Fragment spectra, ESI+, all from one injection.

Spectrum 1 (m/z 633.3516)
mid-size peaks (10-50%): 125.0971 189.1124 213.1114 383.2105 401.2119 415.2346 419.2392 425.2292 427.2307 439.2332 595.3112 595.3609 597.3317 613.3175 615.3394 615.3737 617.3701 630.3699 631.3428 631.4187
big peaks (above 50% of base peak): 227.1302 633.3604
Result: Neutral losses: 2 H2O to 597.3317. Small ions: 125.0971 C8H13O+. Observed at 5.1 min.

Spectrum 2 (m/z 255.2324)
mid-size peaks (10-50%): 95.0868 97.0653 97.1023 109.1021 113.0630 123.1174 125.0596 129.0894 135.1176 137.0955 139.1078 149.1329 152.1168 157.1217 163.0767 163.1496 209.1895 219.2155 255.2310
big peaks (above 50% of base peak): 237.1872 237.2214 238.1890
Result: Composition C16H31O2+; not identified further. Observed at 6.0 min.

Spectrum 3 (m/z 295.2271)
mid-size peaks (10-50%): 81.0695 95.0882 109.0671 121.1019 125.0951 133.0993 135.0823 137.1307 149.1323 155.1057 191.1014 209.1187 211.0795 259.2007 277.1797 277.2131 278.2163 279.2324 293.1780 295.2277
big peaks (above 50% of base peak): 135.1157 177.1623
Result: Composition C18H31O3+; not identified further. Observed at 4.9 min.

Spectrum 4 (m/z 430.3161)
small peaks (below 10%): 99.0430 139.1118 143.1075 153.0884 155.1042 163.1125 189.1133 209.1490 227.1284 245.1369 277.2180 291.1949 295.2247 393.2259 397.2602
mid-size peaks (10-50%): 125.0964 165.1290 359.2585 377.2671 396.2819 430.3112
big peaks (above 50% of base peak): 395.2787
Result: Ion C23H44NO6+, likely [M+NH4]+ of C23H40O6; structure open. A better scan would help confirm this. Observed at 4.7 min.
Peak formulas, by exact mass: 395.2787 = C23H39O5+ loss of H2O + NH3 | 377.2671 = C23H37O4+ loss of 2 H2O + NH3 | 359.2585 = C23H35O3+ loss of H9NO3 | 227.1284 = C12H19O4+ | 189.1133 = C9H17O4+ | 165.1290 = C11H17O+ | 163.1125 = C11H15O+ | 143.1075 = C8H15O2+ | 139.1118 = C9H15O+ | 125.0964 = C8H13O+

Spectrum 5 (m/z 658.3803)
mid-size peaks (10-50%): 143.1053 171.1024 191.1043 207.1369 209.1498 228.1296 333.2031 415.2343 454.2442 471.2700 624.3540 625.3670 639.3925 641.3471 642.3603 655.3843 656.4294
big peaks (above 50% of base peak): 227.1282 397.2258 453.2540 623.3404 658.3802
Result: Composition C33H56NO12+; not identified further. A better scan would help confirm this. Observed at 5.9 min.
Peak formulas, by exact mass: 658.3802 = C33H56NO12+ precursor | 642.3603 = C33H54O12+• | 624.3540 = C33H52O11+• | 623.3404 = C33H51O11+ loss of H2O + NH3 | 454.2442 = C23H36NO8+ | 415.2343 = C21H35O8+ | 397.2258 = C21H33O7+ | 227.1282 = C12H19O4+ | 207.1369 = C13H19O2+ | 171.1024 = C9H15O3+

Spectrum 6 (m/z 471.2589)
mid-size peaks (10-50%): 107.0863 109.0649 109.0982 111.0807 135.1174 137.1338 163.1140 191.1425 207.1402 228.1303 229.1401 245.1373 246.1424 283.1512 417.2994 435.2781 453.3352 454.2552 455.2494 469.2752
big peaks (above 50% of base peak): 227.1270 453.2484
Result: Tentative composition C24H39O9+. Observed at 5.0 min.
Peak formulas, by exact mass: 454.2552 = C24H38O8+• | 453.2484 = C24H37O8+ loss of H2O | 245.1373 = C12H21O5+ | 227.1270 = C12H19O4+ | 191.1425 = C13H19O+ | 137.1338 = C10H17+ | 135.1174 = C10H15+ | 111.0807 = C7H11O+ | 109.0649 = C7H9O+ | 107.0863 = C8H11+

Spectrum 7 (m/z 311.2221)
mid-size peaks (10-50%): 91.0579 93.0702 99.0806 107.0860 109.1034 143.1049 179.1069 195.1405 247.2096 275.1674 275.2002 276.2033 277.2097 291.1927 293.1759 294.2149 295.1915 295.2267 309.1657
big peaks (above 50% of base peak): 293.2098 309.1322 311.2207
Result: Composition C18H31O4+; not identified further. Observed at 4.7 min.

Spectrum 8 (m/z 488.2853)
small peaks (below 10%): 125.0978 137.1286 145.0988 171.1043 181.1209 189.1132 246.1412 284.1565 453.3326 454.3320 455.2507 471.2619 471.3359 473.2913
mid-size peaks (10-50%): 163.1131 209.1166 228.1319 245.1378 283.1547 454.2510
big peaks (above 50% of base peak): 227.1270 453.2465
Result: Tentative composition C24H42NO9+. Observed at 5.0 min.
Peak formulas, by exact mass: 471.2619 = C24H39O9+ loss of NH3 | 453.2465 = C24H37O8+ loss of H2O + NH3 | 283.1547 = C15H23O5+ | 245.1378 = C12H21O5+ | 227.1270 = C12H19O4+ | 209.1166 = C12H17O3+ | 189.1132 = C9H17O4+ | 163.1131 = C11H15O+

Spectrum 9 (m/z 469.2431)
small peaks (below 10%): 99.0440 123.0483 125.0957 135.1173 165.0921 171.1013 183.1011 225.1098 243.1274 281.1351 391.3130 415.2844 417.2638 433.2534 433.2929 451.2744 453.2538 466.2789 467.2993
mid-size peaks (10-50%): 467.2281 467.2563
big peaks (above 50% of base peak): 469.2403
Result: Small ions: 135.1173 C10H15+. Observed at 4.7 min.

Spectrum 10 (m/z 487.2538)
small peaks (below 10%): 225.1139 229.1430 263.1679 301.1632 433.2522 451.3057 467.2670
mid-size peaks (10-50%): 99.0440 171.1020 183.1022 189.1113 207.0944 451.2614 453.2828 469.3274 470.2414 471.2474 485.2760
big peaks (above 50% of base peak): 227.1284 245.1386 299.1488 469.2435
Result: Neutral losses: H2O to 469.2435. Formula candidates: C24H39O10+ (score 0.87, explains 61%); C25H35N4O6+ (score 0.12, explains 64%). Top candidate: [M+H]+ of C24H38O10. If C24H39O10+: fragments: 469.2435 C24H37O9+, 301.1632 C15H25O6+, 299.1488 C15H23O6+, 245.1386 C12H21O5+, 229.1430 C12H21O4+, 227.1284 C12H19O4+, 225.1139 C12H17O4+, 189.1113 C9H17O4+, 183.1022 C10H15O3+, 171.1020 C9H15O3+, 99.0440 C5H7O2+. Observed at 4.7 min.

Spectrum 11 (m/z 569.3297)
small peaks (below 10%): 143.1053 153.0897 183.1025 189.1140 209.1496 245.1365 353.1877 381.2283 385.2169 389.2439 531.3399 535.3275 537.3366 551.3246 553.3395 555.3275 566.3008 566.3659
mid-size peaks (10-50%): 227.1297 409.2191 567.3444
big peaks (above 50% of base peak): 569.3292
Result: Tentative composition C28H50NaO10+. Another ion of the same compound would help confirm this. Observed at 5.3 min.
Peak formulas, by exact mass: 569.3292 = C28H50NaO10+ precursor | 551.3246 = C28H48NaO9+ loss of H2O | 409.2191 = C20H34NaO7+ loss of C8H16O3 | 245.1365 = C10H22NaO5+ | 227.1297 = C12H19O4+ | 189.1140 = C9H17O4+ | 183.1025 = C10H15O3+ | 153.0897 = C7H14NaO2+

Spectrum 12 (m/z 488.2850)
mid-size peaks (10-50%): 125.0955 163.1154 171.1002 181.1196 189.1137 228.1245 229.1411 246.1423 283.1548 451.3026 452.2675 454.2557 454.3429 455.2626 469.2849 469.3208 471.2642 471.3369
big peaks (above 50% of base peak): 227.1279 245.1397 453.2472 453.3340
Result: Neutral losses: H2O + NH3 to 453.2472, 2 H2O to 452.2675. Observed at 4.9 min.

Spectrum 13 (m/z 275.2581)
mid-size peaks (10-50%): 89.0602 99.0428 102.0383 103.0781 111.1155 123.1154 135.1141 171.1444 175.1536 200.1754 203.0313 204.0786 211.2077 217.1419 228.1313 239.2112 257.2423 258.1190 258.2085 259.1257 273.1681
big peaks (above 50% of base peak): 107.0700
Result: Tentative composition C16H35O3+. Observed at 6.0 min.

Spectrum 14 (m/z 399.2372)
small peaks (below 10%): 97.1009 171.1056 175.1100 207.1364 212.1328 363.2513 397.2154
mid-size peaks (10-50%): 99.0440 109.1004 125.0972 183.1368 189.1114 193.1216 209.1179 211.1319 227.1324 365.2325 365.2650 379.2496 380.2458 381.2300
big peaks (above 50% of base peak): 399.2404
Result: Tentative composition C21H35O7+. Observed at 4.8 min.

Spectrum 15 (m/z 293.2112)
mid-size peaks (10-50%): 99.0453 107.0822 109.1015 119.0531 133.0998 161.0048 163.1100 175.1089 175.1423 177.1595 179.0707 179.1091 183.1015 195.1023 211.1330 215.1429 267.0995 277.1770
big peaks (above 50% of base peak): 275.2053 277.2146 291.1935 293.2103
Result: Composition C18H29O3+; not identified further. Observed at 5.2 min.

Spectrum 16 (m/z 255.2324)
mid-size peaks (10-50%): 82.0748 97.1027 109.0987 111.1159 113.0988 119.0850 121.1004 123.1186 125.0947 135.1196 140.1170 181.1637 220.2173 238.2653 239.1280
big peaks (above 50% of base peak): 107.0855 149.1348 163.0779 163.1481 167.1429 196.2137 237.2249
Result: Tentative composition C16H31O2+. Much of the strong signal is not assigned to this ion. Observed at 5.9 min.

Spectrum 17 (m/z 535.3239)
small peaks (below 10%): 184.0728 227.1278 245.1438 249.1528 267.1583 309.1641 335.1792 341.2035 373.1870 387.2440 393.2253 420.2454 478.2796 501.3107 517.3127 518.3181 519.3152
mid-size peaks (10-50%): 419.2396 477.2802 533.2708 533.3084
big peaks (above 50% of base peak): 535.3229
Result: Tentative composition C28H48NaO8+. Observed at 4.9 min.

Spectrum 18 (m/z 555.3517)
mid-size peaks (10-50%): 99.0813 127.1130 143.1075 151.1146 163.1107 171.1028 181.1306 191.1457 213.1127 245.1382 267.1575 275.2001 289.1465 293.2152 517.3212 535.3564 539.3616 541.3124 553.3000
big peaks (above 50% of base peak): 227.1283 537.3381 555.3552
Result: Tentative composition C30H51O9+. Observed at 5.4 min.

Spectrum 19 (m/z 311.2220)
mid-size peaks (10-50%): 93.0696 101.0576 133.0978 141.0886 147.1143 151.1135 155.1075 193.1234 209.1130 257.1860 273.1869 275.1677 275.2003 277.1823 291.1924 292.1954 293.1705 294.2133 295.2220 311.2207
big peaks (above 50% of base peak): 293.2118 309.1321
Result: Ion C18H31O4+, likely [M+H]+ of C18H30O4; structure open. Much of the strong signal is not assigned to this ion. Observed at 4.8 min.

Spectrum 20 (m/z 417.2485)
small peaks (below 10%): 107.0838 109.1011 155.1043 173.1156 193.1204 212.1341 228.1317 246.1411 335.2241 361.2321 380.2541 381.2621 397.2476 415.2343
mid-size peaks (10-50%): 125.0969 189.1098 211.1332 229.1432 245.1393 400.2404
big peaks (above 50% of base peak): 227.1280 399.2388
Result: Tentative composition C21H37O8+. Another ion of the same compound would help confirm this. Observed at 4.8 min.
Peak formulas, by exact mass: 399.2388 = C21H35O7+ loss of H2O | 335.2241 = C20H31O4+ loss of CH6O4 | 245.1393 = C12H21O5+ loss of C9H16O3 | 229.1432 = C12H21O4+ loss of C9H16O4 | 227.1280 = C12H19O4+ loss of C9H18O4 | 211.1332 = C12H19O3+ | 125.0969 = C8H13O+ | 109.1011 = C8H13+

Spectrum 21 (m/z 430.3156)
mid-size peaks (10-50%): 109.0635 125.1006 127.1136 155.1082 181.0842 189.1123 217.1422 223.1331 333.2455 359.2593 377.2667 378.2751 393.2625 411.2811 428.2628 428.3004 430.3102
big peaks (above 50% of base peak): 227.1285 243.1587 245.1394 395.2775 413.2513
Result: Tentative composition C23H44NO6+. A better scan would help confirm this. Observed at 4.9 min.

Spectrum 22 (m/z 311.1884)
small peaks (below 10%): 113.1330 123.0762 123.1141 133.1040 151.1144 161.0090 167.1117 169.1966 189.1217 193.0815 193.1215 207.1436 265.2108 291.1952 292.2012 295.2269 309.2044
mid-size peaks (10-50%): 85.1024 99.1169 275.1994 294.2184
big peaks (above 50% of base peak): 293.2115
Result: Small ions: 113.1330 C8H17+, 99.1169 C7H15+, 85.1024 C6H13+. Observed at 5.8 min.

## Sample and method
Source given for the study: Homo sapiens
Mass spectrometer: maXis
Preparation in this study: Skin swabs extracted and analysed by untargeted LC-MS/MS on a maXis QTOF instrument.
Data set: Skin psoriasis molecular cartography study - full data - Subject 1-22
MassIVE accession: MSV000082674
